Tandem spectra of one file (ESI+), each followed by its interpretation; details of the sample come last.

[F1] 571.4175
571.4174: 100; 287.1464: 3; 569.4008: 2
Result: Tentatively CCCCCCCCCCCCCCCCCC(=O)OCCOCCOCCOCCOCCOCCO or a related isomer (C30H60O8, [M+Na]+). Likely class: Fatty Acyls. This ion alone may not settle the call. tR 10.6 min.

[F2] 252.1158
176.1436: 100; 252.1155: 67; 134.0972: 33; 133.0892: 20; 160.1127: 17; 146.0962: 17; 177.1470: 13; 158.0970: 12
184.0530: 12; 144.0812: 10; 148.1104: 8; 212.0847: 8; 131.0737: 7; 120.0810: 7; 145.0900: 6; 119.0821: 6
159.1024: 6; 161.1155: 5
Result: Neutral losses: C5H8 to 184.0530. Formula candidates: C12H18N3OS+ (88% of fragment height). tR 14.2 min.

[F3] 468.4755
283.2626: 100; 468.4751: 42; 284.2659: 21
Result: C30H62NO2+; most likely C30H62NO2 as [M]+. No structure assigned. tR 11.0 min.
Annotated peaks: 468.4751 C30H62NO2+ precursor; 283.2626 C18H35O2+
Ranked candidates for C30H62NO2 [M]+: CCCCCCCCCCCCCCCC(=O)OCC[N+](C)(C)CCCCCCCCCC (in silico): 0.12; tributyl(2-hexadecanoyloxyethyl)azanium, CCCCCCCCCCCCCCCC(=O)OCC[N+](CCCC)(CCCC)CCCC: 0.11; something else: 0.77

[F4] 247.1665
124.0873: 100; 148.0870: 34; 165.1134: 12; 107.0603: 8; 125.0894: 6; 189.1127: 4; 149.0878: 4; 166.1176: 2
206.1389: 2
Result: Tentative composition C12H19N6+. tR 14.2 min.
Annotated peaks: 189.1127 C10H13N4+ loss of C2H6N2; 165.1134 C8H13N4+ loss of C4H6N2; 148.0870 C8H10N3+ loss of C4H9N3; 124.0873 C6H10N3+; 107.0603 C6H7N2+

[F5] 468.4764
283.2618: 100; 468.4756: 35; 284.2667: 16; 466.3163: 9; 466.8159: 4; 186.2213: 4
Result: Tentative composition C30H62NO2+. A better scan would help confirm this. tR 11.1 min.
Annotated peaks: 468.4756 C30H62NO2+ precursor; 283.2618 C18H35O2+

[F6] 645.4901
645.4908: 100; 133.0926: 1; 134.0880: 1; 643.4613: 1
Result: Tentative composition C34H70NaO9+. This ion alone may not settle the call. tR 11.3 min.

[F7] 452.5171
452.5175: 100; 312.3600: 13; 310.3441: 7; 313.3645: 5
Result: C31H66N+; most likely C31H66N as [M]+. No structure assigned. tR 11.2 min.
Annotated peaks: 452.5175 C31H66N+ precursor; 312.3600 C21H46N+; 310.3441 C21H44N+
Ranked candidates for C31H66N [M]+: tris-decyl(methyl)azanium, CCCCCCCCCC[N+](C)(CCCCCCCCCC)CCCCCCCCCC: 0.48; methyl-tris(8-methylnonyl)azanium, CC(C)CCCCCCC[N+](C)(CCCCCCCC(C)C)CCCCCCCC(C)C: 0.03; something else: 0.49

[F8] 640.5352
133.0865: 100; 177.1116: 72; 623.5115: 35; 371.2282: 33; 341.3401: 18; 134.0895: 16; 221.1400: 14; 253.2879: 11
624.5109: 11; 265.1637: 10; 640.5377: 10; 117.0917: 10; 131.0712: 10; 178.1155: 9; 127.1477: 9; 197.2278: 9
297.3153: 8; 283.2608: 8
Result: Tentatively CCCCCCCCCCCCCCCCCCOCCOCCOCCOCCOCCOCCOCCOCCO or a related isomer (C34H70O9, [M+NH4]+). tR 11.3 min.
Annotated peaks: 640.5377 C34H74NO9+ precursor; 624.5109 C33H70NO9+ loss of CH4; 623.5115 C34H71O9+ loss of NH3; 371.2282 C16H35O9+; 341.3401 C22H45O2+; 297.3153 C20H41O+; 283.2608 C18H35O2+; 265.1637 C12H25O6+; 253.2879 C18H37+; 197.2278 C14H29+; 131.0712 C6H11O3+; 127.1477 C9H19+; 117.0917 C6H13O2+
Ranked candidates for C34H70O9 [M+NH4]+: CCCCCCCCCCCCCCCCCCOCCOCCOCCOCCOCCOCCOCCOCCO: 0.52; something else: 0.48

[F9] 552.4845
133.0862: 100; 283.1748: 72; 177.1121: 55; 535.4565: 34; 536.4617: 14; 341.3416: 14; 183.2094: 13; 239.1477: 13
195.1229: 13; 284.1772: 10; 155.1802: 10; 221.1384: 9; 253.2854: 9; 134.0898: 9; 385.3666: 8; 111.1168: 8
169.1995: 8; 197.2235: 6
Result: Tentatively CCCCCCCCCCCCCCCCCCOCCOCCOCCOCCOCCOCCO or a related isomer (C30H62O7, [M+NH4]+). tR 11.4 min.
Annotated peaks: 535.4565 C30H63O7+ loss of NH3; 283.1748 C12H27O7+; 239.1477 C10H23O6+; 195.1229 C8H19O5+; 183.2094 C13H27+; 155.1802 C11H23+; 111.1168 C8H15+
Ranked candidates for C30H62O7 [M+NH4]+: CCCCCCCCCCCCCCCCCCOCCOCCOCCOCCOCCOCCO: 0.41; something else: 0.59

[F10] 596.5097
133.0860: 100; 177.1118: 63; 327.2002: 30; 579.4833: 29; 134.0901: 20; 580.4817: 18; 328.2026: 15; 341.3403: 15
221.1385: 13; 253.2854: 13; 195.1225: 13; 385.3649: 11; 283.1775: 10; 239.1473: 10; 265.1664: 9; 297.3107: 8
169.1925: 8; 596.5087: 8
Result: Tentatively CCCCCCCCCCCCCCCCCCOCCOCCOCCOCCOCCOCCOCCO or a related isomer (C32H66O8, [M+NH4]+). Likely class: Organooxygen compounds. tR 11.3 min.
Annotated peaks: 596.5087 C32H70NO8+ precursor; 580.4817 C31H66NO8+ loss of CH4; 579.4833 C32H67O8+ loss of NH3; 327.2002 C14H31O8+; 265.1664 C12H25O6+; 239.1473 C10H23O6+; 195.1225 C8H19O5+
Ranked candidates for C32H66O8 [M+NH4]+: CCCCCCCCCCCCCCCCCCOCCOCCOCCOCCOCCOCCOCCO: 0.52; something else: 0.48

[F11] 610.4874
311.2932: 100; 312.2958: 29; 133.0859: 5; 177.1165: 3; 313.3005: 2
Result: Tentatively CCCCCCCCCCCCCCCCCC(=O)OCCOCCOCCOCCOCCOCCOCCO or a related isomer (C32H64O9, [M+NH4]+). Likely class: Fatty Acyls. tR 10.7 min.
Annotated peaks: 311.2932 C20H39O2+
Ranked candidates for C32H64O9 [M+NH4]+: CCCCCCCCCCCCCCCCCC(=O)OCCOCCOCCOCCOCCOCCOCCO: 0.58; something else: 0.42

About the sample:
Source given for the study: Homo sapiens
Acquired on: maXis
Health: no asthma
Material: child mattress dust
Title: Mattress Dust
